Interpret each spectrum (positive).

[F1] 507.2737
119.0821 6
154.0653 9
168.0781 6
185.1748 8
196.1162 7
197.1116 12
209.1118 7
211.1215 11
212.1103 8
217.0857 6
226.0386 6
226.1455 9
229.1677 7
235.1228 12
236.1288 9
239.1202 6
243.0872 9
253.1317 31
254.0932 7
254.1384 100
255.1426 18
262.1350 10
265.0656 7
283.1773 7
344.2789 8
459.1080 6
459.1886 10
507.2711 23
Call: Ion formula probably C32H35N4O2+. A better scan would help confirm this. Some main peaks are unassigned, so the spectrum may be mixed. Observed at 3.3 min.

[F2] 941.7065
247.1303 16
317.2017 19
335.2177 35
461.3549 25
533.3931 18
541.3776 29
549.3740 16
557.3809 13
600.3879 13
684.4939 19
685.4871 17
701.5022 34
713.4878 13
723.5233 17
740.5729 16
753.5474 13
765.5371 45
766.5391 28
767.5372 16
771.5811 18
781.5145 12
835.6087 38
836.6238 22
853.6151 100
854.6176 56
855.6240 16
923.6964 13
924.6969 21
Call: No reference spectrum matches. No formula scored well. Precursor loses H2O to 923.6964. Observed at 10.6 min.

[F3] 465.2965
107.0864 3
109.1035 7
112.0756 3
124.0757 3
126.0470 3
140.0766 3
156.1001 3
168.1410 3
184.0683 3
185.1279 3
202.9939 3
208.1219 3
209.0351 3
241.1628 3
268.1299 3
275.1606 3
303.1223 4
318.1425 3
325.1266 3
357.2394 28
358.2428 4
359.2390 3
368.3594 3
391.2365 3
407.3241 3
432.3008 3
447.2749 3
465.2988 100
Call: Ion formula probably C28H42NaO4+. Observed at 7.9 min.

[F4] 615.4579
120.0912 4
130.0968 4
139.1070 4
147.1229 4
159.1240 4
165.1276 7 C11H17O+
177.1237 6
177.1636 4 C13H21+
207.0996 100 C10H16NaO3+
208.1030 9
210.1136 4
247.1433 4
257.1078 5
261.2197 5 C16H30NaO+
291.2294 4 C17H32NaO2+
301.2108 7
303.2293 6 C18H32NaO2+
317.2329 4 C17H33O5+
319.2262 7
333.1989 7
335.2265 11
337.2438 8
383.2893 4
424.3617 4
453.3344 3
457.2419 4
487.3438 5
613.4456 8
Call: Ion formula probably C36H64NaO6+. The call may need more than this one scan. Observed at 8.8 min.

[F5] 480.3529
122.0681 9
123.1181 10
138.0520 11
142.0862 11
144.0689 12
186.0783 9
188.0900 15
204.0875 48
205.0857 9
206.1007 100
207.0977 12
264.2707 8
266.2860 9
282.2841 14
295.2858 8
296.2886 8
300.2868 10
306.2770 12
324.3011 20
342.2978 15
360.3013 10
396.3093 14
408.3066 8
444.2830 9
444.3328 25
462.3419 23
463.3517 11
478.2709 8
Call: Ion formula probably C24H50NO8+. Observed at 5.3 min.

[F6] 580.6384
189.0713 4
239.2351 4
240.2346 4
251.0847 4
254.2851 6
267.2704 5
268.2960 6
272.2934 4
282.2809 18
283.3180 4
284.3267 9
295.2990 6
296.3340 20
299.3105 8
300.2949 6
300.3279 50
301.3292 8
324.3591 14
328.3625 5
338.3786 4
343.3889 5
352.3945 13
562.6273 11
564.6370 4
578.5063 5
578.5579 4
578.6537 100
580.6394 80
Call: Ion formula probably C39H82NO+. A better scan would help confirm this. Observed at 10.5 min.

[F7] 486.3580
95.0723 6
109.0652 22 C7H9O+
133.1022 5 C10H13+
135.1192 16
137.1188 5
145.1038 6
149.0606 7 C9H9O2+
149.0959 6 C10H13O+
149.1325 53 C11H17+
151.0763 7 C9H11O2+
173.0951 15
173.1349 19
185.1334 11 C14H17+
191.1074 37 C12H15O2+
199.1087 8
199.1447 11
219.2087 12
229.1169 7
231.1431 6
240.2208 6
245.1530 18 C16H21O2+
259.1486 6 C20H19+
280.1037 6
296.1781 7
315.2313 100 C21H31O2+ loss of C9H17NO2
316.2356 15
357.1925 9
470.3491 6
Call: Ion formula probably C30H48NO4+. Observed at 7.8 min.

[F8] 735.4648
207.0989 24 C10H16NaO3+
211.0582 27 C8H12NaO5+
223.1300 29 C11H20NaO3+
236.1491 32
263.1263 33 C13H20NaO4+
333.1997 31
335.2161 39
389.2264 32
391.2443 28
445.2553 20 C24H38NaO6+
447.2336 53 C23H36NaO7+
461.2838 33
463.2673 74
464.2713 22
474.3790 44
475.2609 21
477.2830 21
485.2910 24
487.2651 84 C26H40NaO7+
488.2694 26
498.3730 24
501.2807 38 C27H42NaO7+
575.3576 23 C31H52NaO8+ loss of C8H16O3
576.3627 21 C31H53NaO8+•
589.3711 22 C32H54NaO8+ loss of C7H14O3
613.3813 23
647.3737 100 C34H56NaO10+ loss of C5H12O
648.3824 36 C34H57NaO10+•
Call: Ion formula probably C39H68NaO11+. Observed at 7.3 min.

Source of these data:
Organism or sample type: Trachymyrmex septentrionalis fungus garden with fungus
Mass spectrometer: maXis
Study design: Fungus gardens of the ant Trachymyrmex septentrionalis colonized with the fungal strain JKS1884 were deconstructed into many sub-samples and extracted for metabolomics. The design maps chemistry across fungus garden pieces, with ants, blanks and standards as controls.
Strain: JKS1884
Material: fungus garden
Extract: dichloromethane-methanol 2:1
Method: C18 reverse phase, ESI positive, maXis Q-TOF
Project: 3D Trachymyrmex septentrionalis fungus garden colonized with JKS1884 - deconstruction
